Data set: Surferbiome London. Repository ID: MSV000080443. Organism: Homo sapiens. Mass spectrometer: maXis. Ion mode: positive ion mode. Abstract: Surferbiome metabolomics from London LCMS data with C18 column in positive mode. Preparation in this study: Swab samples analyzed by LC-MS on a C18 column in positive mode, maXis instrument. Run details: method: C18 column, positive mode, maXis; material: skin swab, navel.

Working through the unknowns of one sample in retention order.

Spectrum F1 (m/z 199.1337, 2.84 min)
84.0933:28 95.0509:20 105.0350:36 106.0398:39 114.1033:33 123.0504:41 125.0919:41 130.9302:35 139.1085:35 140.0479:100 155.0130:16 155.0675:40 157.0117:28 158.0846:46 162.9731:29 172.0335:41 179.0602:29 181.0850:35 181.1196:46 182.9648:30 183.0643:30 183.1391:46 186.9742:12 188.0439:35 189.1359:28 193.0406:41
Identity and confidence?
Tentative composition C11H19O3+. The call may need more than this one scan. Much of the strong signal is not assigned to this ion.

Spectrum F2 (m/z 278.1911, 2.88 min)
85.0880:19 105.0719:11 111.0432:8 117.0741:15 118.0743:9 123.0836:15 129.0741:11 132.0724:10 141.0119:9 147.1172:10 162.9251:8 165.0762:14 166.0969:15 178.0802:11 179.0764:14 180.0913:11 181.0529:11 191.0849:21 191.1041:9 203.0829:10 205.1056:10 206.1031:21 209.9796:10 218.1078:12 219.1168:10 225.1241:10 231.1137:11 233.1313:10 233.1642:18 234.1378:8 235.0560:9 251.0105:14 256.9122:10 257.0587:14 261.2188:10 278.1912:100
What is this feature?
Tentative composition C20H24N+. Much of the strong signal is not assigned to this ion.

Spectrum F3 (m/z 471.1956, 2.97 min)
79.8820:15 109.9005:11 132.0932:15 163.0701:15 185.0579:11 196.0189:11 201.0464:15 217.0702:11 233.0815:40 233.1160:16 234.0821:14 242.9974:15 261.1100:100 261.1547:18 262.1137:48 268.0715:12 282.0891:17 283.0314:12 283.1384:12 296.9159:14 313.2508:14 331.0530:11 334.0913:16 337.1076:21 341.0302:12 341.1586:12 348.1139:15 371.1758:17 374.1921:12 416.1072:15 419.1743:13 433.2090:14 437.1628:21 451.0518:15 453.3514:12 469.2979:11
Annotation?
Tentative formulas, best first: C25H31N2O5S+ (score 0.11, explains 75%). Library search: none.

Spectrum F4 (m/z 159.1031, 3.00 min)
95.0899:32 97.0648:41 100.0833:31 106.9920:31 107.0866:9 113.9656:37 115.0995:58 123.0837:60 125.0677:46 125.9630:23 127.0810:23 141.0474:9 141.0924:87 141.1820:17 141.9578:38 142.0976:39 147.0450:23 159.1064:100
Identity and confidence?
Losses from the precursor: H2O to 141.0924. Small ions: 97.0648 C6H9O+. No formula scored well. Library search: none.

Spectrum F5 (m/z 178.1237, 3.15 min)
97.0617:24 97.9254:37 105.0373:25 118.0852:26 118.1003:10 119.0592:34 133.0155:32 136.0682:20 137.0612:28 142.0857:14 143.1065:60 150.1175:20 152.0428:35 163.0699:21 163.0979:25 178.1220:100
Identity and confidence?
No formula scored well. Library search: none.

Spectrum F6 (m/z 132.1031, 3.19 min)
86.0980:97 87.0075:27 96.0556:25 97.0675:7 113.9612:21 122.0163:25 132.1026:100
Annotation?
Losses from the precursor: CH2O2 to 86.0980. No formula scored well. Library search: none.

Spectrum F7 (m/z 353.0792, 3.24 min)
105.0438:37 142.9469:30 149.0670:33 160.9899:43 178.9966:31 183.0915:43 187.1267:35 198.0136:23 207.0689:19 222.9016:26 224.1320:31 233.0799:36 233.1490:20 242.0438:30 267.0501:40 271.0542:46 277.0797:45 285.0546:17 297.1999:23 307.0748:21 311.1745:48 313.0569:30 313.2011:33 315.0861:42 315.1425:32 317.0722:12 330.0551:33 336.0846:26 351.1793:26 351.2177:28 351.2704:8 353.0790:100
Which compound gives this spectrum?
Tentative composition C18H18KO5+. This ion alone may not settle the call. Much of the strong signal is not assigned to this ion.

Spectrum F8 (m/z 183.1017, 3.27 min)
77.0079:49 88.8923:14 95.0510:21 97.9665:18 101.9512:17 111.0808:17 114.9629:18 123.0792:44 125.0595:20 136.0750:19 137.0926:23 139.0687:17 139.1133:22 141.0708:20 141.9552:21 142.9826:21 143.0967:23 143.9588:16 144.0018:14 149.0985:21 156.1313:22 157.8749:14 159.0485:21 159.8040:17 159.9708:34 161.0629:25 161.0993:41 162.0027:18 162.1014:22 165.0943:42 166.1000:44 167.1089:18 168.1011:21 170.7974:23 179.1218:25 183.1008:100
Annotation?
Tentative composition C10H15O3+. Much of the strong signal is not assigned to this ion.

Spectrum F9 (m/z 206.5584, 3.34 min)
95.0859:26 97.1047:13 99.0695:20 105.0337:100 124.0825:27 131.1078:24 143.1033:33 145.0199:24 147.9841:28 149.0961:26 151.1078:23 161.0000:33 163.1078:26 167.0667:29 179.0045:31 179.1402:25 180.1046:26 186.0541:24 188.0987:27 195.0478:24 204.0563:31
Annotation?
No formula scored well. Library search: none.

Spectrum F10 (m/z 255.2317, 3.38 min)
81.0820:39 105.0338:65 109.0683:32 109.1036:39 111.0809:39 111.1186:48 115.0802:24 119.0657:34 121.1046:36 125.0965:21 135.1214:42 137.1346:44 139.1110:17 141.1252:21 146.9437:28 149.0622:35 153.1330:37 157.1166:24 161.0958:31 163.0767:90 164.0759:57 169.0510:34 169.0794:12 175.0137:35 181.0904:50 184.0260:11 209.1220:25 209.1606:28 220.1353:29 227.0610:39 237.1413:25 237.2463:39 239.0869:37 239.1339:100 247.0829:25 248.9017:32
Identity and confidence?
Tentative composition C16H31O2+. Much of the strong signal is not assigned to this ion.

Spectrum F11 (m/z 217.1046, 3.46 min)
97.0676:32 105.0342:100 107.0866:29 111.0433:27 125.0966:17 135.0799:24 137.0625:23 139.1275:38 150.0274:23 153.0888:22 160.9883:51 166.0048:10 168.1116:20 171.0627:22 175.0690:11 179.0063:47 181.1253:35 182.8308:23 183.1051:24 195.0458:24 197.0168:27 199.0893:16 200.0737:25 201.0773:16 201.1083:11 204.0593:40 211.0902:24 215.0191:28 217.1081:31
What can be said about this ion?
Losses from the precursor: C2H6O to 171.0627, CH2O2 + H2O to 153.0888. No formula scored well. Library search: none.

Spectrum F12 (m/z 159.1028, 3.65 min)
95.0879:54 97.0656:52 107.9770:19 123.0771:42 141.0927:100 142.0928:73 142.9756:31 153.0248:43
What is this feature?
Tentative composition C8H15O3+. The call may need more than this one scan.

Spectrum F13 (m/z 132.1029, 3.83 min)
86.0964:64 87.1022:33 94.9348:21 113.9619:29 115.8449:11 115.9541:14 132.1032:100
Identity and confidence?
Losses from the precursor: CH2O2 to 86.0964. Small ions: 86.0964 C5H12N+. No formula scored well. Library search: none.

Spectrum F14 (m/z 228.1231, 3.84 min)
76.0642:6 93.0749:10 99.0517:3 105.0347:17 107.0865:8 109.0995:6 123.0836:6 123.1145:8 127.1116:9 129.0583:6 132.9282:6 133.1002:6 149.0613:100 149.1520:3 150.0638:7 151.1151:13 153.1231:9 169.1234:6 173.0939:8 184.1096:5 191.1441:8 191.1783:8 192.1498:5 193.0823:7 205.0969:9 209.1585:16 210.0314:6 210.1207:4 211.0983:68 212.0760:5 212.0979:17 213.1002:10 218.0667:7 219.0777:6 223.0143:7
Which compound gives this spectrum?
Tentative composition C11H18NO4+. The call may need more than this one scan. Much of the strong signal is not assigned to this ion.

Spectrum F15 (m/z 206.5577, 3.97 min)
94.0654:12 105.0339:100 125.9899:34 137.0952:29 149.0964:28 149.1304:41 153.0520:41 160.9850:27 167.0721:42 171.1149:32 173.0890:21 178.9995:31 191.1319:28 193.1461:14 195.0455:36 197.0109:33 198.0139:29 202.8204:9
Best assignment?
No formula scored well. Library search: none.
